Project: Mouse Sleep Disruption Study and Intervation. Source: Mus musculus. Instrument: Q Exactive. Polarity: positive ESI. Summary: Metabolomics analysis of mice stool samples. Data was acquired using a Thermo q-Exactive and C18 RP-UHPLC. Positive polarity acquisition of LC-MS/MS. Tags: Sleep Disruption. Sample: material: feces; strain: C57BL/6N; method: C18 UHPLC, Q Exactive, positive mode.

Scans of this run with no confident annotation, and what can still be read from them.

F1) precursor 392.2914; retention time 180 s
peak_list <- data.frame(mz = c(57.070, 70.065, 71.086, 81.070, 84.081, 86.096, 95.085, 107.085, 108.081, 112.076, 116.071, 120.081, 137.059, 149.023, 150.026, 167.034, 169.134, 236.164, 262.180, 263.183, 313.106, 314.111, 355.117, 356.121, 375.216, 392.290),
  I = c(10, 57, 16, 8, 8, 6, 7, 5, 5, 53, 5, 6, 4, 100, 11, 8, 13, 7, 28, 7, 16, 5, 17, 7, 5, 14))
Small ions: 120.081 C8H10N+, 95.085 C7H11+, 86.096 C5H12N+, 84.081 C5H10N+, 81.070 C6H9+, 71.086 C5H11+, 70.065 C4H8N+, 57.070 C4H9+. Possible markers: 70.065 (proline immonium).

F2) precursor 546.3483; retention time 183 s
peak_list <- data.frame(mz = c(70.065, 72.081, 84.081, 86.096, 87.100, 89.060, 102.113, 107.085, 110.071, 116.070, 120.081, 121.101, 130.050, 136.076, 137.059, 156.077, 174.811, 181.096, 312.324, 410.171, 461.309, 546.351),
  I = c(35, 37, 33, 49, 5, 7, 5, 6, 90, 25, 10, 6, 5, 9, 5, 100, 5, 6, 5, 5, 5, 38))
Small ions: 136.076 C8H10NO+, 121.101 C9H13+, 120.081 C8H10N+, 116.070 C5H10NO2+, 107.085 C8H11+, 89.060 C4H9O2+, 86.096 C5H12N+, 84.081 C5H10N+, 72.081 C4H10N+, 70.065 C4H8N+. Possible markers: 86.096 (leucine or isoleucine immonium), 84.081 (lysine or pipecolate immonium), 70.065 (proline immonium).

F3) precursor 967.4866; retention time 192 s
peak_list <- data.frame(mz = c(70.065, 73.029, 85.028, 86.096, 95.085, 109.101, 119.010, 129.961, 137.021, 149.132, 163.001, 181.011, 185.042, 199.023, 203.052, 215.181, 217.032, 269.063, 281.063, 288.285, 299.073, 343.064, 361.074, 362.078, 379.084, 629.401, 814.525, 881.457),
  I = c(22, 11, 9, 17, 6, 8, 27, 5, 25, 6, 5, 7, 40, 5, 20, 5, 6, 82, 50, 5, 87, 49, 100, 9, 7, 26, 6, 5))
Small ions: 149.132 C11H17+, 109.101 C8H13+, 95.085 C7H11+, 86.096 C5H12N+, 85.028 C4H5O2+, 73.029 C3H5O2+, 70.065 C4H8N+. Possible markers: 86.096 (leucine or isoleucine immonium), 70.065 (proline immonium).

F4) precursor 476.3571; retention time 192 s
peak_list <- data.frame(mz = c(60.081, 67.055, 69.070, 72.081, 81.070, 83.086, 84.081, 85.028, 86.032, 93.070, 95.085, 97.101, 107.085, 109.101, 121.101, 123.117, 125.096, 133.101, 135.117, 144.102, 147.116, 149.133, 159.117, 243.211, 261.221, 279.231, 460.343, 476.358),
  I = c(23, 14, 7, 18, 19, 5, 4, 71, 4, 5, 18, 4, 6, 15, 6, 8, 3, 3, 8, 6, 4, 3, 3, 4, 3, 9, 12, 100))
Tentatively the lipid CAR 18:0;O3 (C25H49NO7, [M+H]+). Confidence 0.80.
Peak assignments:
  476.358 precursor
  261.221 C18H29O+
  243.211 C18H27+
  159.117 C12H15+
  149.133 C11H17+
  147.116 C11H15+
  144.102 C7H14NO2+
  135.117 C10H15+
  133.101 C10H13+
  125.096 C8H13O+
  123.117 C9H15+
  121.101 C9H13+
  109.101 C8H13+
  107.085 C8H11+
  97.101 C7H13+
  95.085 C7H11+
  93.070 C7H9+
  85.028 C4H5O2+
  84.081 C5H10N+
  83.086 C6H11+
  81.070 C6H9+
  72.081 C4H10N+
  69.070 C5H9+
  67.055 C5H7+
  60.081 C3H10N+

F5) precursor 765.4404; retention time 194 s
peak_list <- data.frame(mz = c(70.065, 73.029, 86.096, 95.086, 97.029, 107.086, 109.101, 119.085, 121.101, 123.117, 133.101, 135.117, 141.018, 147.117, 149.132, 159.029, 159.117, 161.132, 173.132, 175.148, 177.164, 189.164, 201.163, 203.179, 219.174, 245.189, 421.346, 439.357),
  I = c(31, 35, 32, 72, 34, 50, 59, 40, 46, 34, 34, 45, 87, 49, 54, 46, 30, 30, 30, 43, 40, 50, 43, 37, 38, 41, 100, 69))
Small ions: 173.132 C13H17+, 161.132 C12H17+, 159.117 C12H15+, 149.132 C11H17+, 147.117 C11H15+, 135.117 C10H15+, 133.101 C10H13+, 123.117 C9H15+, 121.101 C9H13+, 119.085 C9H11+, 109.101 C8H13+, 107.086 C8H11+, 97.029 C5H5O2+, 95.086 C7H11+, 86.096 C5H12N+, 73.029 C3H5O2+, 70.065 C4H8N+. Possible markers: 86.096 (leucine or isoleucine immonium), 70.065 (proline immonium).

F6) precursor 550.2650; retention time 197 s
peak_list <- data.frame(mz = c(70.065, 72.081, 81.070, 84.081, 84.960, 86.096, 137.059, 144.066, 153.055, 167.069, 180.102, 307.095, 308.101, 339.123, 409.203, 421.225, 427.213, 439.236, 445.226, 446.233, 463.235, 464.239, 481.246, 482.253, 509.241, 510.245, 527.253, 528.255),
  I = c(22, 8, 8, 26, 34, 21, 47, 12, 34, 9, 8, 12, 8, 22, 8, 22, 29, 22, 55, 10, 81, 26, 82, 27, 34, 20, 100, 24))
Best ion formula, uncertain: C28H40NO10+. The call may need more than this one scan.

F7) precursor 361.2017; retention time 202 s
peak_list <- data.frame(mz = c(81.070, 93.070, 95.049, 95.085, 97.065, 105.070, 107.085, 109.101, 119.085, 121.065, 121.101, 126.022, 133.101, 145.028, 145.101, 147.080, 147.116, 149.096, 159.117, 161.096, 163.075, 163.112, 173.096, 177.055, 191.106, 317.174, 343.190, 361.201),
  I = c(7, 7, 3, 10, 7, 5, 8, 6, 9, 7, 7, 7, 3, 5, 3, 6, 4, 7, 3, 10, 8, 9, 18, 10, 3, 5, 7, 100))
Losses from the precursor: H2O to 343.190. Small ions: 159.117 C12H15+, 147.116 C11H15+, 145.101 C11H13+, 133.101 C10H13+, 121.101 C9H13+, 119.085 C9H11+, 109.101 C8H13+, 107.085 C8H11+, 105.070 C8H9+, 95.085 C7H11+, 93.070 C7H9+, 81.070 C6H9+.

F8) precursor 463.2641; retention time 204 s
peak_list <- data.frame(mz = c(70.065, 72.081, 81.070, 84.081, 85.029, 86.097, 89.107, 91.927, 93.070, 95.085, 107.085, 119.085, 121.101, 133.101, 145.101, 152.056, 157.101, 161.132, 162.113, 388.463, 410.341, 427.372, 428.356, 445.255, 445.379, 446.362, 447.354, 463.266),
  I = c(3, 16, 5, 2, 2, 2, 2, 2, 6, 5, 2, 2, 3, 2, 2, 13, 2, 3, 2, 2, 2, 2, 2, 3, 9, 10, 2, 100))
Losses from the precursor: H2O to 445.255. Small ions: 162.113 C7H16NO3+, 161.132 C12H17+, 157.101 C12H13+, 145.101 C11H13+, 133.101 C10H13+, 121.101 C9H13+, 119.085 C9H11+, 107.085 C8H11+, 95.085 C7H11+, 93.070 C7H9+, 89.107 C4H13N2+, 86.097 C5H12N+, 85.029 C4H5O2+, 84.081 C5H10N+, 81.070 C6H9+, 72.081 C4H10N+, 70.065 C4H8N+. Possible markers: 84.081 (lysine or pipecolate immonium), 70.065 (proline immonium).
